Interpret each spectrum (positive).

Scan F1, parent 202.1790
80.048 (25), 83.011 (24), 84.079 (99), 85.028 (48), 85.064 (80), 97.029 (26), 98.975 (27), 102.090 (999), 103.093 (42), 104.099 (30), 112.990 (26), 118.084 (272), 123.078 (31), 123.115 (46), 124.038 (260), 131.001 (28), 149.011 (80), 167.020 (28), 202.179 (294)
Tentatively 4-Hydroxy-1-(2-hydroxyethyl)-2,2,6,6-tetramethylpiperidine, CC1(C)CC(O)CC(C)(C)N1CCO (C11H23NO2, [M+H]+). tR 0.2 min.
Chance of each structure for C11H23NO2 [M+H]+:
4-Hydroxy-1-(2-hydroxyethyl)-2,2,6,6-tetramethylpiperidine, CC1(C)CC(O)CC(C)(C)N1CCO (0.60)
not listed (0.40)
Peak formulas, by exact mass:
84.079 = C5H10N+
85.028 = C4H5O2+
85.064 = C5H9O+
102.090 = C5H12NO+
123.115 = C9H15+
202.179 = C11H24NO2+ precursor

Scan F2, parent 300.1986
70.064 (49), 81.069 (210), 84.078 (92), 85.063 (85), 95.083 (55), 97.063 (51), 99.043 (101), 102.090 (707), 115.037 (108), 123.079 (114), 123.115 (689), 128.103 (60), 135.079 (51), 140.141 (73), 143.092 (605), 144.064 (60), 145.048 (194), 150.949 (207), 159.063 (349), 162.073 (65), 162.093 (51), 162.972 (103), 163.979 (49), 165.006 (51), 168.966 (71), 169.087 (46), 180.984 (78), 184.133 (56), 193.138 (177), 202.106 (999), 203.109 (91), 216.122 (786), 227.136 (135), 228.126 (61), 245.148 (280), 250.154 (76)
Likely magnesium adduct ion: MgC12H31NO4Na+. tR 0.2 min.

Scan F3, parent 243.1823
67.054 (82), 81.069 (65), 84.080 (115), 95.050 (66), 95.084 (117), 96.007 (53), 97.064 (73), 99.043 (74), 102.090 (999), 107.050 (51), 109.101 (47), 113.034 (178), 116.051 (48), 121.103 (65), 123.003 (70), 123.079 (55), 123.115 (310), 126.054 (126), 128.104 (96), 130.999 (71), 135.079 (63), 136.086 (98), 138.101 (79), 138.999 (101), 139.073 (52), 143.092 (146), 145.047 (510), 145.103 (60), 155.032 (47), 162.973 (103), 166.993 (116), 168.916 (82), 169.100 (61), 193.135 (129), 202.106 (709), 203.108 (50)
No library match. No formula scored well. Small ions: 169.100 C13H13+, 84.080 C5H10N+, 81.069 C6H9+, 67.054 C5H7+. tR 0.2 min.

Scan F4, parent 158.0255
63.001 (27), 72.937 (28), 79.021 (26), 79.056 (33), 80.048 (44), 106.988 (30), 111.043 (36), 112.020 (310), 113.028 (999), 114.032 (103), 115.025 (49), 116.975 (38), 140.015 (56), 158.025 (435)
Likely Cc1ncsc1CC(=O)O (C6H7NO2S, [M+H]+). tR 0.6 min.
Chance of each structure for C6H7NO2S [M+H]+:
Cc1ncsc1CC(=O)O (0.74)
not listed (0.26)
Peak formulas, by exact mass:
80.048 = C5H6N+
112.020 = C5H6NS+
140.015 = C6H6NOS+
158.025 = C6H8NO2S+ precursor

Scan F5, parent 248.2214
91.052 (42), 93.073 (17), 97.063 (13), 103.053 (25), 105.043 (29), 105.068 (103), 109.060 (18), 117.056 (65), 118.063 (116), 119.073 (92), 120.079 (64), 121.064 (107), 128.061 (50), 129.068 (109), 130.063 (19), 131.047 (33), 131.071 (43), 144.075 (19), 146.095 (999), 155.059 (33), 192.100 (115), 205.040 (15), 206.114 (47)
The ion is C13H30NO3+. This scan alone may not settle the call. tR 2.4 min.

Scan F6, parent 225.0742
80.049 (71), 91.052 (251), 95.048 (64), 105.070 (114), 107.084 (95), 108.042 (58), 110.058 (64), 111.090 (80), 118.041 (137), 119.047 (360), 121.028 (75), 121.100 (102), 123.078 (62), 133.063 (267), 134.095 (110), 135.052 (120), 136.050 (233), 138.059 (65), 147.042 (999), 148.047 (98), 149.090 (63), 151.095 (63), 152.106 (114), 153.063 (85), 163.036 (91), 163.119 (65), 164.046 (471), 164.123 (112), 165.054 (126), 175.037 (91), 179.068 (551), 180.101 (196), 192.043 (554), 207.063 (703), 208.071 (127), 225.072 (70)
[M+H]+ of C11H12O5; probably COc1c(O)cc2c(c1O)C(=O)OC(C)C2 or a near isomer. tR 2.7 min.
Chance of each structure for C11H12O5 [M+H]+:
COc1c(O)cc2c(c1O)C(=O)OC(C)C2 (0.18)
5,7-dihydroxy-O-methylmellein, COc1c(O)cc(O)c2c1C(=O)OC(C)C2 (0.05)
not listed (0.77)
Peak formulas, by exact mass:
91.052 = C7H7+
95.048 = C6H7O+
107.084 = C8H11+
118.041 = C8H6O+•
119.047 = C8H7O+
121.028 = C7H5O2+
123.078 = C8H11O+
136.050 = C8H8O2+•
147.042 = C9H7O2+
164.046 = C9H8O3+•
165.054 = C9H9O3+
175.037 = C10H7O3+
179.068 = C10H11O3+
207.063 = C11H11O4+
208.071 = C11H12O4+•
225.072 = C11H13O5+ precursor

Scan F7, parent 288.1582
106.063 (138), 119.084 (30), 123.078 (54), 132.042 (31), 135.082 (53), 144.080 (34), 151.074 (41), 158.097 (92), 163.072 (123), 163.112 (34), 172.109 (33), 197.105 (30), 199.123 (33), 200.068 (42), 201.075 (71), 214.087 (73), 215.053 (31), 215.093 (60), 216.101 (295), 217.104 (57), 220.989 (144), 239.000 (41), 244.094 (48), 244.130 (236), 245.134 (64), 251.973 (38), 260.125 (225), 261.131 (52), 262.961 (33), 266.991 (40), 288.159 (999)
Ion C17H22NO3+, likely [M+H]+ of C17H21NO3; structure open. tR 2.7 min.
Peak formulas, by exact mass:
119.084 = C9H11+
144.080 = C10H10N+
151.074 = C9H11O2+
200.068 = C12H10NO2+
215.093 = C13H13NO2+•
216.101 = C13H14NO2+
244.094 = C14H14NO3+
244.130 = C15H18NO2+
260.125 = C15H18NO3+
288.159 = C17H22NO3+ precursor

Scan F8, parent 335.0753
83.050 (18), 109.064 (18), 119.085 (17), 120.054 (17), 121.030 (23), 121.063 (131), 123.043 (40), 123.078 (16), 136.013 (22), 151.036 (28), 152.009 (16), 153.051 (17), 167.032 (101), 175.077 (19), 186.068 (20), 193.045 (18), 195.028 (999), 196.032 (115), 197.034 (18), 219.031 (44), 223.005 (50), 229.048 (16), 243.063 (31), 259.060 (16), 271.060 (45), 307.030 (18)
Tentatively COc1cc(O)cc(C(=O)O)c1C(=O)c1c(O)cc(CO)cc1O or a related isomer (C16H14O8, [M+H]+). Class: Benzene and substituted derivatives. tR 2.8 min.
Chance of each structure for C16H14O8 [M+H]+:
COc1cc(O)cc(C(=O)O)c1C(=O)c1c(O)cc(CO)cc1O (0.38)
not listed (0.62)
Peak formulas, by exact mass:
121.063 = C8H9O+
167.032 = C8H7O4+
195.028 = C9H7O5+
271.060 = C15H11O5+

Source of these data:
Species: Pseudonectria foliicola
Acquired on: impact HD
Preparation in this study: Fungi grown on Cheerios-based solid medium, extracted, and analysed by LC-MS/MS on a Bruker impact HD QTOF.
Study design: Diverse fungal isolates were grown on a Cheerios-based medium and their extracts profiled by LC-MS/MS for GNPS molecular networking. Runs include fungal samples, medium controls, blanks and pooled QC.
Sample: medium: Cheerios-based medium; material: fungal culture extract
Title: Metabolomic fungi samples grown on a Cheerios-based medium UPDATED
Tags: Metabolomic, fungi, Microbes, Cheerios
